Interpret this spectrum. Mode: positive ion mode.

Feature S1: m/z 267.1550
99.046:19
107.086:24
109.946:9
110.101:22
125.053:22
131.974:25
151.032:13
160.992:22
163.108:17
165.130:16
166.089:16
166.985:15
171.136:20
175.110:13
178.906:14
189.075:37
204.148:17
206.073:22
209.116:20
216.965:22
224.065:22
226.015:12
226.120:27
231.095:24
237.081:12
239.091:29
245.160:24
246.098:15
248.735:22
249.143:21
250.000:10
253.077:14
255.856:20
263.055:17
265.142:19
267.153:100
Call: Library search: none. No formula scored well. Neutral losses: H2O to 249.143. Small ions: 107.086 C8H11+. tR 1.0 min.

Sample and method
Source: Homo sapiens
MS platform: maXis (Bruker Daltonics maXis series)
Preparation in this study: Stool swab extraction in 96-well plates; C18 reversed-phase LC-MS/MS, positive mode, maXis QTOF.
Sample metadata: material: human stool
Title: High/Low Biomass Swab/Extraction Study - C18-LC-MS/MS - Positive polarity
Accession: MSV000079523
